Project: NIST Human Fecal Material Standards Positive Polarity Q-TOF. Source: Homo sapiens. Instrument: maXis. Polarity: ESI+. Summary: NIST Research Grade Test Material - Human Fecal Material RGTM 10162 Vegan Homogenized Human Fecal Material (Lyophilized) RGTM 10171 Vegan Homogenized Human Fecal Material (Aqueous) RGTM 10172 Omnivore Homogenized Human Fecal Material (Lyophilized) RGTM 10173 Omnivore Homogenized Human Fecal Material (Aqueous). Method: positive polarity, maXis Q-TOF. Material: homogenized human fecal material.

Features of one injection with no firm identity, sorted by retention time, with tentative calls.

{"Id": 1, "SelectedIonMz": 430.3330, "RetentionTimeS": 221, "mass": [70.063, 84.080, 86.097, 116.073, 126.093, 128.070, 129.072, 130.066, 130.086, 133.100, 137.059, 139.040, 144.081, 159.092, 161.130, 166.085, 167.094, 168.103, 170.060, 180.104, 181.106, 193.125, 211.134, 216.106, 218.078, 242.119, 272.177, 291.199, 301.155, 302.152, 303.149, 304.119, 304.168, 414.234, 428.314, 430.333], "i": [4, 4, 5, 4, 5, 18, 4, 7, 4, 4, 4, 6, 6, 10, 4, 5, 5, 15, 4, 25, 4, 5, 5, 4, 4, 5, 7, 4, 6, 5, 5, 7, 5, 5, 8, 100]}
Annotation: Ion formula C27H44NO3+; adduct and structure open. A better scan would help confirm this.

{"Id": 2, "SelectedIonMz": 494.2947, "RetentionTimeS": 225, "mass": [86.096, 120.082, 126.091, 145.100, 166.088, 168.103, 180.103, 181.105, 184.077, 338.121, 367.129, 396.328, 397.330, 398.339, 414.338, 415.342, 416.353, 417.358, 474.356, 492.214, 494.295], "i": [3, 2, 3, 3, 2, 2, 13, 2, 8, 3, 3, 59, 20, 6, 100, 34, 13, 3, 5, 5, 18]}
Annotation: Ion C27H44NO5S+, likely [M+H]+ of C27H43NO5S; structure open.
Assigned peaks: 180.103 = C10H14NO2+; 184.077 = C12H10NO+; 396.328 = C27H42NO+; 414.338 = C27H44NO2+; 494.295 = precursor

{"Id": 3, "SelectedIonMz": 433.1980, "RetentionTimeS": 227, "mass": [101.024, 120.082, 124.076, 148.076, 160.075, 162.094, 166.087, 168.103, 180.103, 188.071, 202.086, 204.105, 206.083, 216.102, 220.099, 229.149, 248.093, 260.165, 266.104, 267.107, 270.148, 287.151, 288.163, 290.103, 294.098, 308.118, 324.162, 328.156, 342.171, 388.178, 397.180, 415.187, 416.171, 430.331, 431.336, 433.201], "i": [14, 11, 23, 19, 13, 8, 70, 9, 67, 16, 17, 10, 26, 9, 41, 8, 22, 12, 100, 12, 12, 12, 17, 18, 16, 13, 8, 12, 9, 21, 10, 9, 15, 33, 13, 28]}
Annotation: Neutral losses: NH3 to 416.171. Small ions: 166.087 C9H12NO2+, 120.082 C8H10N+, 101.024 C4H5O3+.

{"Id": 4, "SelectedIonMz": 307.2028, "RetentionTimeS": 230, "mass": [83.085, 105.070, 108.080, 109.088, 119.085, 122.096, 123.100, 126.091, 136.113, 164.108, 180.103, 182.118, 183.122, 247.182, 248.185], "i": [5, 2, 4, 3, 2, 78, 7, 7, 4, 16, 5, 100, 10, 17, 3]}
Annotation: Tentative composition C17H27N2O3+.
Assigned peaks: 83.085 = C6H11+; 122.096 = C8H12N+; 126.091 = C7H12NO+; 164.108 = C10H14NO+; 180.103 = C10H14NO2+; 182.118 = C10H16NO2+; 247.182 = C15H23N2O+

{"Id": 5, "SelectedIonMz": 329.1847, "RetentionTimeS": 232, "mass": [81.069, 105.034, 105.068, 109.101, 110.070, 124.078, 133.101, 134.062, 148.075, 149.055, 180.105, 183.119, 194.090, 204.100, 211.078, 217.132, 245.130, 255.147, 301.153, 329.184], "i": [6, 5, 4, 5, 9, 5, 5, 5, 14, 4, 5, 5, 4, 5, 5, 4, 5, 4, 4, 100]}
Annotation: Tentative composition C17H26N2NaO3+.
Possible structures for C17H26N2O3 [M+Na]+ (probability): 8-[[4-(dimethylamino)benzoyl]amino]octanoic acid, CN(C)c1ccc(C(=O)NCCCCCCCC(=O)O)cc1: 10%; C=CCN1C(=O)N(CC=C)C(=O)C(CC)(C(C)CCC)C1=O: 3%; other: 87%
Assigned peaks: 81.069 = C6H9+; 105.034 = C7H5O+; 109.101 = C8H13+; 133.101 = C10H13+; 148.075 = C9H10NO+; 204.100 = C10H15NNaO2+; 217.132 = C11H18N2NaO+; 255.147 = C14H20N2NaO+; 301.153 = C15H22N2NaO3+; 329.184 = precursor

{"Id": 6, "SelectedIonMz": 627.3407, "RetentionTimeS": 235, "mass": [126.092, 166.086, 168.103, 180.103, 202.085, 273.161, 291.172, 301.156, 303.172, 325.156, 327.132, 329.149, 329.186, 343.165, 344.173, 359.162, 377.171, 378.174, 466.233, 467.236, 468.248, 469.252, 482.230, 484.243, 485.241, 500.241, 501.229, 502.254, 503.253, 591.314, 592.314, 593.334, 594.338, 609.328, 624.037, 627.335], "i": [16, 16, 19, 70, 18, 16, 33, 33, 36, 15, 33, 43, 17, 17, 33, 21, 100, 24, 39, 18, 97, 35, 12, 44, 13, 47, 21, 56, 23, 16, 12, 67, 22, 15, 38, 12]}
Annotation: Tentative composition C33H47N4O8+. Class: Tetrapyrroles and derivatives.
Assigned peaks: 126.092 = C7H12NO+; 166.086 = C9H12NO2+; 180.103 = C10H14NO2+; 273.161 = C16H21N2O2+; 291.172 = C16H23N2O3+; 301.156 = C17H21N2O3+; 303.172 = C17H23N2O3+; 325.156 = C19H21N2O3+; 329.149 = C18H21N2O4+; 329.186 = C19H25N2O3+; 343.165 = C19H23N2O4+; 344.173 = C16H26NO7+; 359.162 = C19H23N2O5+; 377.171 = C19H25N2O6+; 466.233 = C26H32N3O5+; 468.248 = C26H34N3O5+; 482.230 = C26H32N3O6+; 484.243 = C26H34N3O6+; 485.241 = C25H33N4O6+; 501.229 = C31H33O6+; 502.254 = C26H36N3O7+; 609.328 = C33H45N4O7+; 627.335 = precursor

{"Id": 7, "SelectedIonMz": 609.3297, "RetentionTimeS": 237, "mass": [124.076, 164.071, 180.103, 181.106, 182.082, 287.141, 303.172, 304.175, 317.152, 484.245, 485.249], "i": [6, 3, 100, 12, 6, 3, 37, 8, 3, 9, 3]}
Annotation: Ion C33H45N4O7+, likely [M+H]+ of C33H44N4O7; structure open.
Possible structures for C33H44N4O7 [M+H]+ (probability): CCC1=C(C)C(Cc2[nH]c(Cc3[nH]c(CC4NC(=O)C(C)=C4CCO)c(C)c3CCC(=O)O)c(CCC(=O)O)c2C)NC1=O: 30%; CC=C1C(=O)NC(Cc2[nH]c(Cc3[nH]c(=CC4NC(=O)C(C)C4CC)c(=CO)c3CCC(=O)O)c(CCC(=O)O)c2C)C1C: 4%; CCC1C(=O)NC(Cc2[nH]c(Cc3[nH]c(C=C4NC(=O)C(C)C4CC)c(C)c3CCC(=O)O)c(CCC(=O)O)c2C)C1=CO: 4%; other: 62%
Assigned peaks: 124.076 = C7H10NO+; 180.103 = C10H14NO2+; 182.082 = C9H12NO3+; 303.172 = C17H23N2O3+; 484.245 = C26H34N3O6+

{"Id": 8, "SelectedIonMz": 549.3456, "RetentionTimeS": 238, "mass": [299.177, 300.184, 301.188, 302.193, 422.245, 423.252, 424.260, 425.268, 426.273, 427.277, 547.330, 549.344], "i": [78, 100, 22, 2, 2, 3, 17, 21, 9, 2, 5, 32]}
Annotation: Ion C32H45N4O4+, likely [M+H]+ of C32H44N4O4; structure open. A better scan would help confirm this.
Assigned peaks: 299.177 = C18H23N2O2+; 300.184 = C18H24N2O2+•; 424.260 = C25H34N3O3+; 425.268 = C27H37O4+; 549.344 = precursor

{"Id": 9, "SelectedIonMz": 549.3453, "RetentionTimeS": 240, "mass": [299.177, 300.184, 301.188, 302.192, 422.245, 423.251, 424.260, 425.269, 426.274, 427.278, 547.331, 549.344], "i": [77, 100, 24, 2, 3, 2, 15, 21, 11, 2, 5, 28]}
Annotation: Ion C32H45N4O4+, likely [M+H]+ of C32H44N4O4; structure open. Class: Tetrapyrroles and derivatives. A better scan would help confirm this.
Assigned peaks: 299.177 = C18H23N2O2+; 300.184 = C18H24N2O2+•; 424.260 = C25H34N3O3+; 425.269 = C27H37O4+; 426.274 = C25H36N3O3+; 549.344 = precursor

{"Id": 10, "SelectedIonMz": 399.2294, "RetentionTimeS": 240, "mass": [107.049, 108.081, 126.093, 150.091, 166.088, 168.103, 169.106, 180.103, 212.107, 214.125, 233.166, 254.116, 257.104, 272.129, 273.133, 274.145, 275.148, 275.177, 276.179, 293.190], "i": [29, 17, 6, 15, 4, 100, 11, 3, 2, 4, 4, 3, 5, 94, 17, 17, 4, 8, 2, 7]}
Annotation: Ion C23H31N2O4+, likely [M+H]+ of C23H30N2O4; structure open. A better scan would help confirm this.
Assigned peaks: 107.049 = C7H7O+; 108.081 = C7H10N+; 150.091 = C9H12NO+; 168.103 = C9H14NO2+; 233.166 = C14H21N2O+; 272.129 = C16H18NO3+; 274.145 = C16H20NO3+; 275.177 = C16H23N2O2+; 293.190 = C21H25O+

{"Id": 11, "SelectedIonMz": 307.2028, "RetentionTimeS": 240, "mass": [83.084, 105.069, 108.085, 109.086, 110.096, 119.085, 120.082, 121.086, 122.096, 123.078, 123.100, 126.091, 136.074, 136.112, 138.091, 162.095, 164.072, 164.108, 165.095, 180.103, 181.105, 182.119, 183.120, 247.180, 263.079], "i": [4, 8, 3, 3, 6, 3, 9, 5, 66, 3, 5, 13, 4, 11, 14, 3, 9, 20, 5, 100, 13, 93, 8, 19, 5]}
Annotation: Neutral losses: C2H4O2 to 247.180. Formula candidates: C17H27N2O3+ (score 0.64, explains 70%). The first would be C17H26N2O3 as [M+H]+. Assuming C17H27N2O3+: main product ions: 247.180 C15H23N2O+, 182.119 C10H16NO2+, 180.103 C10H14NO2+, 164.108 C10H14NO+, 138.091 C8H12NO+, 136.112 C9H14N+, 126.091 C7H12NO+, 122.096 C8H12N+, 121.086 C5H13O3+, 110.096 C7H12N+, 105.069 C8H9+.

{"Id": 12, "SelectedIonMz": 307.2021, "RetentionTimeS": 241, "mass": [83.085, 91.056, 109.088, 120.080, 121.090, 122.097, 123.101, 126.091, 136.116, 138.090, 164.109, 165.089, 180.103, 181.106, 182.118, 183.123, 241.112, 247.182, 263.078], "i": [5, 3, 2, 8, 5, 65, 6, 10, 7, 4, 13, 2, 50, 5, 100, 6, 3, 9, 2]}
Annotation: Tentative composition C17H27N2O3+.
Assigned peaks: 120.080 = C8H10N+; 122.097 = C8H12N+; 126.091 = C7H12NO+; 180.103 = C10H14NO2+; 182.118 = C10H16NO2+; 247.182 = C15H23N2O+

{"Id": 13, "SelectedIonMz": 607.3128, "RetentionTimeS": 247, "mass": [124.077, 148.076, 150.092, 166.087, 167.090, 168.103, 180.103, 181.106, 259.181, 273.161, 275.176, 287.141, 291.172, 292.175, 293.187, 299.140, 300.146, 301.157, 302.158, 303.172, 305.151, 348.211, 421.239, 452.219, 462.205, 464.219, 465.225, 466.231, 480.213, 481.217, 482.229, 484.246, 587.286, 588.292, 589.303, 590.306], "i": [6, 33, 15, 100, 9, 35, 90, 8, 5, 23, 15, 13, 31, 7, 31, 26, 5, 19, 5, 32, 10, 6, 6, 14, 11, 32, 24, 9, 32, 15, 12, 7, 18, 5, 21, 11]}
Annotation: Ion C33H43N4O7+, likely [M+H]+ of C33H42N4O7; structure open. Class: Tetrapyrroles and derivatives. A better scan would help confirm this.
Assigned peaks: 124.077 = C7H10NO+; 148.076 = C9H10NO+; 150.092 = C9H12NO+; 166.087 = C9H12NO2+; 168.103 = C9H14NO2+; 180.103 = C10H14NO2+; 259.181 = C16H23N2O+; 273.161 = C16H21N2O2+; 275.176 = C16H23N2O2+; 287.141 = C16H19N2O3+; 291.172 = C16H23N2O3+; 293.187 = C16H25N2O3+; 299.140 = C17H19N2O3+; 301.157 = C17H21N2O3+; 303.172 = C17H23N2O3+; 305.151 = C16H21N2O4+; 421.239 = C27H33O4+; 452.219 = C25H30N3O5+; 464.219 = C26H30N3O5+; 465.225 = C28H33O6+; 480.213 = C26H30N3O6+; 482.229 = C26H32N3O6+; 484.246 = C26H34N3O6+; 589.303 = C33H41N4O6+

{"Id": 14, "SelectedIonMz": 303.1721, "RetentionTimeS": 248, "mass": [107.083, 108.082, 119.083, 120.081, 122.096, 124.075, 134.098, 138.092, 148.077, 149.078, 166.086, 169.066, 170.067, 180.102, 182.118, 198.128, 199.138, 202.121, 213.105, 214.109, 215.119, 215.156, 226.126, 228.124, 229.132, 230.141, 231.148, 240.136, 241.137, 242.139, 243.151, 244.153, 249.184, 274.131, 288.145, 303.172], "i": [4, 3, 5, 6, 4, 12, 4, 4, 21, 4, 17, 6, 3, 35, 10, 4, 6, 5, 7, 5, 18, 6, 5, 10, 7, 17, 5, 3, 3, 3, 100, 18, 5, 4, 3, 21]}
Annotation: [M+H]+ of C17H22N2O3; a weak lead is CCC1=C(C)C(=O)NC1=Cc1[nH]c(C)c(CCC(=O)O)c1C or something close to it. Class: Tetrapyrroles and derivatives.
Possible structures for C17H22N2O3 [M+H]+ (probability): CCC1=C(C)C(=O)NC1=Cc1[nH]c(C)c(CCC(=O)O)c1C: 29%; CCC1=C(CC)C(=Cc2[nH]cc(CCC(=O)O)c2C)NC1=O: 5%; CCC1=C(C)C(=O)NC1=Cc1cc(C)c(CCCC(=O)O)[nH]1: 4%; other: 62%
Assigned peaks: 120.081 = C8H10N+; 122.096 = C8H12N+; 124.075 = C7H10NO+; 148.077 = C9H10NO+; 166.086 = C9H12NO2+; 169.066 = C12H9O+; 180.102 = C10H14NO2+; 182.118 = C10H16NO2+; 215.119 = C13H15N2O+; 230.141 = C14H18N2O+•; 231.148 = C14H19N2O+; 243.151 = C15H19N2O+; 303.172 = precursor

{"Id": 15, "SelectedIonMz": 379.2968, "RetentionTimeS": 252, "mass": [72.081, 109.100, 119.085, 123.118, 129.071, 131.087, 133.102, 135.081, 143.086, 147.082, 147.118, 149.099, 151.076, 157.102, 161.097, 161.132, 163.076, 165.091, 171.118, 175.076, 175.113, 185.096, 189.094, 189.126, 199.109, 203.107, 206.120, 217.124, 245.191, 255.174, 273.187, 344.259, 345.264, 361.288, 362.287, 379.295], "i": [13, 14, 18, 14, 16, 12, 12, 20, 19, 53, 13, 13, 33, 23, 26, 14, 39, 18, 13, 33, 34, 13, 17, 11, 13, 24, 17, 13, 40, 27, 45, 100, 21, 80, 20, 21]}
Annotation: Tentative composition C22H39N2O3+.
Assigned peaks: 72.081 = C4H10N+; 119.085 = C9H11+; 123.118 = C9H15+; 131.087 = C10H11+; 133.102 = C10H13+; 135.081 = C9H11O+; 143.086 = C11H11+; 147.118 = C11H15+; 151.076 = C9H11O2+; 161.097 = C11H13O+; 161.132 = C12H17+; 163.076 = C10H11O2+; 165.091 = C10H13O2+; 171.118 = C13H15+; 175.076 = C11H11O2+; 175.113 = C12H15O+; 185.096 = C13H13O+; 199.109 = C9H15N2O3+; 203.107 = C13H15O2+; 245.191 = C17H25O+; 344.259 = C22H34NO2+; 361.288 = C22H37N2O2+; 379.295 = precursor
